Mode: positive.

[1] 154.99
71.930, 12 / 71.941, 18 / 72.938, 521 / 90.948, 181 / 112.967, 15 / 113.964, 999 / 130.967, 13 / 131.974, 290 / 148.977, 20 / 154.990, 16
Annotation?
Likely inorganic or metal-containing ion. Confidence 0.80. Elutes at 5.3 min.

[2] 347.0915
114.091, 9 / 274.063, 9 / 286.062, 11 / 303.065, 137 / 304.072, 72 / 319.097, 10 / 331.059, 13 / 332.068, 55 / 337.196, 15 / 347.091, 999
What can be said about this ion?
Small ions: 114.091 C6H12NO+. Elutes at 5.3 min.

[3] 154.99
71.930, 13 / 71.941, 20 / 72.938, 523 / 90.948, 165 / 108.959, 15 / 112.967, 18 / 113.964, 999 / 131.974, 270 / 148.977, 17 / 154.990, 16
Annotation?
Likely inorganic or metal-containing ion. Confidence 0.80. Elutes at 5.3 min.

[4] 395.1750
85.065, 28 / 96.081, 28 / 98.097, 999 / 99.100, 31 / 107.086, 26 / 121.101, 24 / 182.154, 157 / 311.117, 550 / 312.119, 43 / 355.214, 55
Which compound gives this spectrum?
Small ions: 98.097 C6H12N+. Elutes at 5.4 min.

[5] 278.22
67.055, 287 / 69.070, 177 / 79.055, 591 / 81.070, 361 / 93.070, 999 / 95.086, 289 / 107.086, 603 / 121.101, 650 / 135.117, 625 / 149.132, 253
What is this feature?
The ion is C18H29O2+. Class: Fatty Acyls. The selected precursor is its M+1 isotope peak. Confidence 0.92. Elutes at 5.4 min.

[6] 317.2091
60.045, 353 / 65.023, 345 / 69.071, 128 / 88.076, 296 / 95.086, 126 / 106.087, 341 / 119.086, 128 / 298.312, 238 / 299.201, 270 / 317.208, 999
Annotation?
Small ions: 119.086 C9H11+, 106.087 C4H12NO2+, 95.086 C7H11+, 88.076 C4H10NO+, 69.071 C5H9+, 60.045 C2H6NO+. Elutes at 5.4 min.

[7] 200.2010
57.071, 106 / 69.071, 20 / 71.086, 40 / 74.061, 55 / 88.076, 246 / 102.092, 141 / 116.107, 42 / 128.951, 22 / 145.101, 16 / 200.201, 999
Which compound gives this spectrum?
Small ions: 116.107 C6H14NO+, 102.092 C5H12NO+, 88.076 C4H10NO+, 74.061 C3H8NO+, 71.086 C5H11+, 69.071 C5H9+, 57.071 C4H9+. Elutes at 5.4 min.

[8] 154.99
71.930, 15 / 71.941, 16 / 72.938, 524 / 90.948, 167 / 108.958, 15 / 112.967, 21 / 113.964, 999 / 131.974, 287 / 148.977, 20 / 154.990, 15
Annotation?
Likely inorganic or metal-containing ion. Confidence 0.80. Elutes at 5.4 min.

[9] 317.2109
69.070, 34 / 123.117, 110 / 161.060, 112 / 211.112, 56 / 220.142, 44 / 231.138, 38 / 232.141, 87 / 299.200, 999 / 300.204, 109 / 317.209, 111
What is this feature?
Small ions: 123.117 C9H15+. Elutes at 5.4 min.

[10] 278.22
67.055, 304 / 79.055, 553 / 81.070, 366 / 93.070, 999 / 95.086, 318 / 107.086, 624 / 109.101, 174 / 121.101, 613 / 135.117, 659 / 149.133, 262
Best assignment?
Ion formula probably C18H29O2+. The selected precursor is its M+1 isotope peak. Confidence 0.85. Elutes at 5.4 min.

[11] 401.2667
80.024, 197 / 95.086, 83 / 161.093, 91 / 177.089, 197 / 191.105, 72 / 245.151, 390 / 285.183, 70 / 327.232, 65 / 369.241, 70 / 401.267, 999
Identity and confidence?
Small ions: 95.086 C7H11+. Elutes at 5.4 min.

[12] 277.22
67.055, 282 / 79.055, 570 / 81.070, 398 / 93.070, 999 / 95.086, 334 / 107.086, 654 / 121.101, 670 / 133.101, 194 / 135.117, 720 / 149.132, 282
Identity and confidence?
Small ions: 67.055 C5H7+. Elutes at 5.5 min.

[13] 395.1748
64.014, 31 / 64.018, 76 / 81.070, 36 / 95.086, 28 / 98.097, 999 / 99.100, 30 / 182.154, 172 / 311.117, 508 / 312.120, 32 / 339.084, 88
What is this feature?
Small ions: 98.097 C6H12N+, 64.018 C4H2N+. Elutes at 5.5 min.

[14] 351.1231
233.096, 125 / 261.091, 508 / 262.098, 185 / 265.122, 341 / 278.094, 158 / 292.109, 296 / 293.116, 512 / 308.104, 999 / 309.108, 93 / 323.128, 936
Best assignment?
No confident match or formula. Elutes at 5.5 min.

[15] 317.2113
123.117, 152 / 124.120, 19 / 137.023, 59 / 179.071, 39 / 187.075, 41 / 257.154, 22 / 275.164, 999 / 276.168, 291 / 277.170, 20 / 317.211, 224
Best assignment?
Small ions: 123.117 C9H15+. Elutes at 5.5 min.

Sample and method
Source: Euphorbiaceae
MS platform: Q-Exactive Plus
Preparation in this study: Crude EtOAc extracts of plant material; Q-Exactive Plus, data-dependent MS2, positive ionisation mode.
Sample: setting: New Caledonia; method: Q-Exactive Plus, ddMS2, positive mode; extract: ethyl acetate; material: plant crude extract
Study: New Caledonian Euphorbiaceae part1
